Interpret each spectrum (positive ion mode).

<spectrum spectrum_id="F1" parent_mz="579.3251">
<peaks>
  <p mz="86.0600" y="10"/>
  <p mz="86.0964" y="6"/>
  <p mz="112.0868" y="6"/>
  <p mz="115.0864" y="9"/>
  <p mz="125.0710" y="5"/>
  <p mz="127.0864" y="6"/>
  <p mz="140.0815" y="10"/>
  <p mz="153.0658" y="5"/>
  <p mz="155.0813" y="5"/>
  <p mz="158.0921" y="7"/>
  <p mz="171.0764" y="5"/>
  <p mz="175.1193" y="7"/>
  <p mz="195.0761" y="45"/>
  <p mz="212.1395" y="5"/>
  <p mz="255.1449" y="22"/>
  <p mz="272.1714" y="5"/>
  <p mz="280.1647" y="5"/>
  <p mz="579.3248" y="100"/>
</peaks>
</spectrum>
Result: Small ions: 140.0815 C6H10N3O+, 125.0710 C6H9N2O+, 115.0864 C5H11N2O+, 86.0964 C5H12N+, 86.0600 C4H8NO+. tR 114 s.

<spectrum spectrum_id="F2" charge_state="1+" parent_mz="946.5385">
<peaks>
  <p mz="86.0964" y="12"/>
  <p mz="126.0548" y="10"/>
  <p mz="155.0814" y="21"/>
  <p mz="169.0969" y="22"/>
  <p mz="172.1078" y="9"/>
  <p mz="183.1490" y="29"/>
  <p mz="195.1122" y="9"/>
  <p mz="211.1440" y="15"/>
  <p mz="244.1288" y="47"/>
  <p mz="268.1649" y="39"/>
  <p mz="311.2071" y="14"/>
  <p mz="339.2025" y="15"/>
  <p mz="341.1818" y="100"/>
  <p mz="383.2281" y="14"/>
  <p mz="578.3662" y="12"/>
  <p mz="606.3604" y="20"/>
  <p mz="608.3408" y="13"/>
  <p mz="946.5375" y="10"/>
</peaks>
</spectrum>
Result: Small ions: 155.0814 C7H11N2O2+, 86.0964 C5H12N+. tR 139 s.

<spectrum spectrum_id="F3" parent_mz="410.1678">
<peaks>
  <p mz="91.0541" y="4"/>
  <p mz="120.0806" y="100" ann="C8H10N+"/>
  <p mz="121.0839" y="29"/>
  <p mz="130.0649" y="7" ann="C9H8N+"/>
  <p mz="166.0860" y="16" ann="C9H12NO2+"/>
  <p mz="175.0863" y="7" ann="C10H11N2O+"/>
  <p mz="203.0810" y="27" ann="C11H11N2O2+"/>
  <p mz="204.0849" y="5"/>
  <p mz="245.0916" y="39" ann="C13H13N2O3+ loss of C9H11NO2"/>
  <p mz="246.0949" y="16"/>
</peaks>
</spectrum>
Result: C22H24N3O5+; most likely C22H23N3O5 as [M+H]+. No structure assigned. Likely class: Carboxylic acids and derivatives. tR 162 s.
Possible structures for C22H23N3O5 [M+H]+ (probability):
O=C(CC1NC(=O)C(Cc2ccccc2)NC1=O)NC(Cc1ccccc1)C(=O)O (in silico), p=17%
none of these, p=83%

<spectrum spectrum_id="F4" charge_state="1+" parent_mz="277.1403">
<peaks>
  <p mz="79.0543" y="5" ann="C6H7+ loss of C8H15NaO4"/>
  <p mz="80.9479" y="5"/>
  <p mz="81.0700" y="16" ann="C6H9+ loss of C8H13NaO4"/>
  <p mz="93.0699" y="17" ann="C7H9+ loss of C7H13NaO4"/>
  <p mz="95.0856" y="17" ann="C7H11+ loss of C7H11NaO4"/>
  <p mz="107.0855" y="20" ann="C8H11+ loss of C6H11NaO4"/>
  <p mz="109.1010" y="6" ann="C8H13+ loss of C6H9NaO4"/>
  <p mz="119.0853" y="6" ann="C9H11+ loss of C5H11NaO4"/>
  <p mz="121.1010" y="18" ann="C9H13+ loss of C5H9NaO4"/>
  <p mz="135.1165" y="18" ann="C10H15+ loss of C4H7NaO4"/>
  <p mz="145.1009" y="6" ann="C11H13+ loss of C3H9NaO4"/>
  <p mz="147.1170" y="12" ann="C11H15+ loss of C3H7NaO4"/>
  <p mz="149.1325" y="16" ann="C11H17+ loss of C3H5NaO4"/>
  <p mz="161.1321" y="5" ann="C12H17+ loss of C2H5NaO4"/>
  <p mz="163.1110" y="4" ann="C11H15O+ loss of C3H7NaO3"/>
  <p mz="175.1494" y="4"/>
  <p mz="235.1691" y="5"/>
  <p mz="277.1402" y="100" ann="C14H22NaO4+ precursor"/>
</peaks>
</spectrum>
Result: C14H22NaO4+; most likely C14H22O4 as [M+Na]+. No structure assigned. tR 232 s.

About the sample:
Species: Homo sapiens
Acquired on: Q Exactive
Study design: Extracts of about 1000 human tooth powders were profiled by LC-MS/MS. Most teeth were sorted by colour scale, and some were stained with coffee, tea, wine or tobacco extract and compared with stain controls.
Material: tooth powder
Method: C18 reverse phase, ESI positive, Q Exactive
Clinical group: no disease reported
Extract: methanol-water (1:1)
Study: phase2 1000 teeth
Keywords: Teeth, Stains
MassIVE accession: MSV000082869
